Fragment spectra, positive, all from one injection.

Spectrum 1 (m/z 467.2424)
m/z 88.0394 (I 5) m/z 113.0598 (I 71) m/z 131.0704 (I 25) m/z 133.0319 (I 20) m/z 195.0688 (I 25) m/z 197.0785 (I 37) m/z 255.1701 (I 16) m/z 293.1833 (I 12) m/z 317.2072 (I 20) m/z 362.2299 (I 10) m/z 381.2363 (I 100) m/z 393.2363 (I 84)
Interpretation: Small ions: 131.0704 C6H11O3+, 88.0394 C3H6NO2+. Retention 3.0 min.

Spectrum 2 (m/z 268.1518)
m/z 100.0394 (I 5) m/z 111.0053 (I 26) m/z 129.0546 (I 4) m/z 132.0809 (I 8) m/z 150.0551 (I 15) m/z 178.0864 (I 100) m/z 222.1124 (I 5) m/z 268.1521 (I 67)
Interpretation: Tentative composition C12H23NNaO4+. Retention 3.0 min.

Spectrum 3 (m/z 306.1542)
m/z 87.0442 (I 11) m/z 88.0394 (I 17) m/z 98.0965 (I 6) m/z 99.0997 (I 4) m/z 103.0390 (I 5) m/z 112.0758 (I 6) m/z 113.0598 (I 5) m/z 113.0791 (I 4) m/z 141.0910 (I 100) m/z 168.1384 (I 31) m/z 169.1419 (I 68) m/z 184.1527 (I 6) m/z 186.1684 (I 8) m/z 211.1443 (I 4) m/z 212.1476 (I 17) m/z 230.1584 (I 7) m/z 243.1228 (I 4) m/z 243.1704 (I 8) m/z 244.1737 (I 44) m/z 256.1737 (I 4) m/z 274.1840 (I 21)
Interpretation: Small ions: 103.0390 C4H7O3+, 98.0965 C6H12N+, 88.0394 C3H6NO2+, 87.0442 C4H7O2+. Retention 3.0 min.

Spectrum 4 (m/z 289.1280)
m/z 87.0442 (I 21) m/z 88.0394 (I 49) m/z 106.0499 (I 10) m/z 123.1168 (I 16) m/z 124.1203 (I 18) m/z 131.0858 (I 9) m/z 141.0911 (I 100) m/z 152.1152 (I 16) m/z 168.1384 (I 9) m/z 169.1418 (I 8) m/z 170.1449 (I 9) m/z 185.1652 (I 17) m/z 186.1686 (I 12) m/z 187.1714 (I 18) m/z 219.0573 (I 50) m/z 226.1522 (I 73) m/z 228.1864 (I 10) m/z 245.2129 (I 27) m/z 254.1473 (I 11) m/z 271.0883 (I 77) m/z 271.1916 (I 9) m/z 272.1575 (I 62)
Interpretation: Small ions: 123.1168 C9H15+, 106.0499 C3H8NO3+, 88.0394 C3H6NO2+, 87.0442 C4H7O2+. Retention 3.0 min.

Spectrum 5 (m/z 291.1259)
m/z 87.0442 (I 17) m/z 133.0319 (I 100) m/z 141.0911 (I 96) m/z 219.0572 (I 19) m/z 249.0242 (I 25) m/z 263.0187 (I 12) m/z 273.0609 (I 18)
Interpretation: Tentative formulas, best first: C13H23O5S+ 0.14. Small ions: 87.0442 C4H7O2+. Retention 3.1 min.

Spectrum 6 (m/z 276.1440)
m/z 85.0286 (I 24)(C4H5O2+ (C8H17NO4 lost)) m/z 85.0650 (I 100)(C5H9O+ (C7H13NO5 lost)) m/z 95.0857 (I 18)(C7H11+ (C5H11NO6 lost)) m/z 96.0888 (I 9) m/z 97.1013 (I 8)(C7H13+ (C5H9NO6 lost)) m/z 103.0391 (I 9)(C4H7O3+ (C8H15NO3 lost)) m/z 109.1013 (I 7)(C8H13+ (C4H9NO6 lost)) m/z 111.1169 (I 7)(C8H15+ (C4H7NO6 lost)) m/z 113.0599 (I 29)(C6H9O2+ (C6H13NO4 lost)) m/z 131.0342 (I 9)(C5H7O4+ (C7H15NO2 lost)) m/z 138.1276 (I 7)(C9H16N+ (C3H6O6 lost)) m/z 151.1484 (I 19)(C11H19+ (CH3NO6 lost)) m/z 152.1516 (I 8) m/z 153.1550 (I 12) m/z 154.1230 (I 10)(C9H16NO+ (C3H6O5 lost)) m/z 157.0862 (I 18)(C8H13O3+ (C4H9NO3 lost)) m/z 159.0656 (I 9)(C7H11O4+ (C5H11NO2 lost)) m/z 200.1282 (I 11)(C10H18NO3+ (C2H4O3 lost)) m/z 212.1648 (I 8) m/z 214.1705 (I 22) m/z 220.0605 (I 15) m/z 259.1173 (I 7)(C12H19O6+ (NH3 lost))
Interpretation: Tentative composition C12H22NO6+. Retention 3.2 min.

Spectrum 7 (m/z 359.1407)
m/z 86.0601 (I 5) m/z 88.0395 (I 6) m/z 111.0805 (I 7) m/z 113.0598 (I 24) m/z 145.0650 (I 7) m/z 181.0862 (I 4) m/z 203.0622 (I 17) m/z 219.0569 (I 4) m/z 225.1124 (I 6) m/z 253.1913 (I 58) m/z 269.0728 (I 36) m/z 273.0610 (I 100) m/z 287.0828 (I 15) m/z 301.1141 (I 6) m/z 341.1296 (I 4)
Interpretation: Small ions: 113.0598 C6H9O2+, 111.0805 C7H11O+, 88.0395 C3H6NO2+. Retention 3.2 min.

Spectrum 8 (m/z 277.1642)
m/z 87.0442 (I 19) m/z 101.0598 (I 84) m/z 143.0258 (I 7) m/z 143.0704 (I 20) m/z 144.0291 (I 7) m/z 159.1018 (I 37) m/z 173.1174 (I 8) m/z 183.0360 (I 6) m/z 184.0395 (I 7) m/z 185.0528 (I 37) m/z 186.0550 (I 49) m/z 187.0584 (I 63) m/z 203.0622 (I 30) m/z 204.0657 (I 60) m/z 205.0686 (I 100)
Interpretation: Tentative composition C13H25O6+. Another ion of the same compound would help confirm this. Much of the strong signal is not assigned to this ion. Retention 3.2 min.

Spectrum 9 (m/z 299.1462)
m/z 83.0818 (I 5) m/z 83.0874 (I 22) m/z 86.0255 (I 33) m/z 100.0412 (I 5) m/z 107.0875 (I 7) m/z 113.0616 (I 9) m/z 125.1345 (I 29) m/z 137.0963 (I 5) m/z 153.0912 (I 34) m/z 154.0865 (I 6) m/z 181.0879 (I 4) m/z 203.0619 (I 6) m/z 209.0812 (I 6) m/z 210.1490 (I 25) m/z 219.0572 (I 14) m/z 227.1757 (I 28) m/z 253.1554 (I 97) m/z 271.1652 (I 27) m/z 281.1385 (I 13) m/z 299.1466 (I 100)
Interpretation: Tentative composition C13H24NaO6+. Another ion of the same compound would help confirm this. Much of the strong signal is not assigned to this ion. Retention 3.3 min.

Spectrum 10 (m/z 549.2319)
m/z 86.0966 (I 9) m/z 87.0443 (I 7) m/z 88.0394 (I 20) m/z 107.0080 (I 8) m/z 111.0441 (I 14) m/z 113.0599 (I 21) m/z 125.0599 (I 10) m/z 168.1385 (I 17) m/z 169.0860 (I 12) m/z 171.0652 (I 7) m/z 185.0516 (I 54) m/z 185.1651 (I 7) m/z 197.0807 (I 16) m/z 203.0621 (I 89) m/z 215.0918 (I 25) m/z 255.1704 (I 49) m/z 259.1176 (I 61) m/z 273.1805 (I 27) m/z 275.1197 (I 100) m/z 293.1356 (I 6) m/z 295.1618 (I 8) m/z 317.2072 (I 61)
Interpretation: The ion at 275.1197 would be the monomer if this is a proton-bound dimer. Small ions: 125.0599 C7H9O2+, 113.0599 C6H9O2+, 88.0394 C3H6NO2+, 87.0443 C4H7O2+, 86.0966 C5H12N+. Retention 3.3 min.

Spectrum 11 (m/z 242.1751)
m/z 84.0810 (I 6)(C5H10N+ (C8H14O3 lost)) m/z 97.1013 (I 21)(C7H13+ (C6H11NO3 lost)) m/z 123.1169 (I 5)(C9H15+ (C4H9NO3 lost)) m/z 128.0707 (I 6)(C6H10NO2+ (C7H14O lost)) m/z 140.1435 (I 27)(C9H18N+ (C4H6O3 lost)) m/z 142.0864 (I 14)(C7H12NO2+ (C6H12O lost)) m/z 184.1334 (I 100)(C10H18NO2+ (C3H6O lost)) m/z 219.0574 (I 5) m/z 242.1751 (I 13)(C13H24NO3+ precursor)
Interpretation: Likely formula C13H23NO3 ([M+H]+, ion C13H24NO3+). Retention 3.3 min.

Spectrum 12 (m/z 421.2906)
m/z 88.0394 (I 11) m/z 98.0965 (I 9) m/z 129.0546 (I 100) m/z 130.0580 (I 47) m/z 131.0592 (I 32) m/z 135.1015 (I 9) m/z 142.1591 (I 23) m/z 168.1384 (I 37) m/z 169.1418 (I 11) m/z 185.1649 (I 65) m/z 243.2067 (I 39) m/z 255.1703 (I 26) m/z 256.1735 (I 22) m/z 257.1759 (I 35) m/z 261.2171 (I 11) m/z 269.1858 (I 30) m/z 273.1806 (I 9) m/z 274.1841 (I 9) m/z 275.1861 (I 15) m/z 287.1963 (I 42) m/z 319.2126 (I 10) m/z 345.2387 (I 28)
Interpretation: Small ions: 142.1591 C9H20N+, 135.1015 C6H15O3+, 98.0965 C6H12N+, 88.0394 C3H6NO2+. Retention 3.3 min.

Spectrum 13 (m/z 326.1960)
m/z 117.0547 (I 100)(C5H9O3+) m/z 127.0756 (I 4)(C7H11O2+ (C10H17NO3 lost)) m/z 135.0806 (I 5)(C9H11O+ (C8H17NO4 lost)) m/z 143.0705 (I 11)(C7H11O3+ (C10H17NO2 lost)) m/z 185.1651 (I 4) m/z 251.1280 (I 56)(C14H19O4+ (C3H9NO lost))
Interpretation: Tentative composition C17H28NO5+. Another ion of the same compound would help confirm this. Retention 3.6 min.

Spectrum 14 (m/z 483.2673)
m/z 171.1015 (I 22)(C9H15O3+) m/z 255.1701 (I 5)(C13H23N2O3+) m/z 277.1519 (I 3)(C13H22N2NaO3+) m/z 317.2069 (I 4)(C15H29N2O5+ (C7H11NaO3 lost)) m/z 339.1891 (I 75)(C15H28N2NaO5+ (C7H12O3 lost)) m/z 483.2677 (I 100)(C22H40N2NaO8+ precursor)
Interpretation: Likely formula C22H40N2O8 ([M+Na]+, ion C22H40N2NaO8+). Class: Carboxylic acids and derivatives. Retention 3.7 min.

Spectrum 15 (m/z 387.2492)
m/z 83.0857 (I 6)(C6H11+) m/z 113.0597 (I 83)(C6H9O2+) m/z 125.1325 (I 6)(C9H17+) m/z 168.1384 (I 5)(C10H18NO+) m/z 170.1540 (I 5)(C10H20NO+) m/z 175.0966 (I 9)(C8H15O4+) m/z 213.1599 (I 100)(C11H21N2O2+ (C8H14O4 lost)) m/z 219.0571 (I 12) m/z 257.1859 (I 29)(C13H25N2O3+ (C6H10O3 lost)) m/z 327.1143 (I 7)
Interpretation: Tentative composition C19H35N2O6+. Retention 3.7 min.

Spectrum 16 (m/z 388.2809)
m/z 113.0598 (I 100)(C6H9O2+) m/z 114.0632 (I 23) m/z 127.0754 (I 8)(C7H11O2+) m/z 171.1019 (I 10)(C9H15O3+) m/z 175.0967 (I 5)(C8H15O4+) m/z 199.0970 (I 4)(C10H15O4+ (C9H23N3O lost)) m/z 209.0812 (I 4)(C11H13O4+ (C8H25N3O lost)) m/z 213.1600 (I 43)(C11H21N2O2+ (C8H17NO3 lost)) m/z 214.1635 (I 51) m/z 220.0606 (I 6) m/z 244.1548 (I 10)(C12H22NO4+ (C7H16N2O lost)) m/z 257.1860 (I 10)(C13H25N2O3+ (C6H13NO2 lost)) m/z 258.1897 (I 16) m/z 281.1383 (I 6)
Interpretation: Tentative composition C19H38N3O5+. Retention 3.7 min.

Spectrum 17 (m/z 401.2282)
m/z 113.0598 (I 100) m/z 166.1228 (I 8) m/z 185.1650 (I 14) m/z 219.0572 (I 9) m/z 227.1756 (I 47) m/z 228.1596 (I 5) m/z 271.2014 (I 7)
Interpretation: Tentative formulas, best first: C19H33N2O7+ 0.36. Retention 3.8 min.

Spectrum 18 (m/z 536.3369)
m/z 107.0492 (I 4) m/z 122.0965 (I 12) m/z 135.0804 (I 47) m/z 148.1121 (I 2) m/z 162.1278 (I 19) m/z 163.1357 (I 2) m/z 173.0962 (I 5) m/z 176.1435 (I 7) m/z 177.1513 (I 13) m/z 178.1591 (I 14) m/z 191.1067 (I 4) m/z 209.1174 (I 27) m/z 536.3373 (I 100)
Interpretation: Tentative formulas, best first: C33H46NO5+ 0.79. If C33H46NO5+: assigned ions: 209.1174 C12H17O3+, 191.1067 C12H15O2+, 178.1591 C12H20N+, 176.1435 C12H18N+, 173.0962 C12H13O+, 162.1278 C11H16N+, 148.1121 C10H14N+, 135.0804 C9H11O+, 122.0965 C8H12N+, 107.0492 C7H7O+. Retention 3.8 min.

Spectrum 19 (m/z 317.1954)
m/z 87.0442 (I 34)(C4H7O2+) m/z 88.0394 (I 9) m/z 113.0597 (I 6)(C6H9O2+) m/z 141.0910 (I 100)(C8H13O2+ (C8H16O4 lost)) m/z 159.1017 (I 75)(C8H15O3+ (C8H14O3 lost)) m/z 255.1704 (I 14)
Interpretation: Tentative composition C16H29O6+. Retention 3.9 min.

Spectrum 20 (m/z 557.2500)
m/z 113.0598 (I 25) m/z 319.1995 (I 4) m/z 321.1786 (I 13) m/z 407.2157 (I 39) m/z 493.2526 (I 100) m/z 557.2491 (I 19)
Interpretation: Tentative formulas, best first: C29H37N2O9+ 0.25. Small ions: 113.0598 C6H9O2+. Retention 3.9 min.

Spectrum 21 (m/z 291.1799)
m/z 101.0598 (I 67)(C5H9O2+ (C9H18O4 lost)) m/z 113.0599 (I 48)(C6H9O2+ (C8H18O4 lost)) m/z 114.0632 (I 44) m/z 115.0643 (I 35) m/z 116.0676 (I 18) m/z 117.0702 (I 7) m/z 119.0705 (I 30)(C5H11O3+ (C9H16O3 lost)) m/z 173.1175 (I 100)(C9H17O3+ (C5H10O3 lost)) m/z 185.0517 (I 7) m/z 203.0623 (I 13)
Interpretation: Tentative composition C14H27O6+. Retention 3.9 min.

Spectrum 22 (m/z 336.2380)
m/z 99.0442 (I 29)(C5H7O2+) m/z 101.0598 (I 79)(C5H9O2+) m/z 111.0805 (I 91)(C7H11O+) m/z 113.0598 (I 13)(C6H9O2+) m/z 121.0285 (I 5)(C7H5O2+) m/z 125.0598 (I 7)(C7H9O2+) m/z 127.0755 (I 14)(C7H11O2+) m/z 129.0911 (I 5)(C7H13O2+) m/z 134.0597 (I 7) m/z 148.0394 (I 54) m/z 152.0708 (I 19)(C8H10NO2+ (C8H24O4 lost)) m/z 157.0862 (I 100)(C8H13O3+ (C8H21NO3 lost)) m/z 173.1175 (I 41)(C9H17O3+ (C7H17NO3 lost)) m/z 180.1021 (I 46)(C10H14NO2+ (C6H20O4 lost)) m/z 190.0865 (I 22) m/z 192.0659 (I 5) m/z 200.0706 (I 6) m/z 218.0815 (I 25) m/z 250.1435 (I 22) m/z 266.1388 (I 31) m/z 290.1388 (I 23) m/z 318.1725 (I 6)
Interpretation: Tentative composition C16H34NO6+. Retention 4.0 min.

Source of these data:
Species: Homo sapiens
MS platform: Q Exactive
Sample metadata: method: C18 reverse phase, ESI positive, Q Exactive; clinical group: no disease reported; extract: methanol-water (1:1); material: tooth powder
Data set: phase2 1000 teeth
Keywords: Teeth, Stains
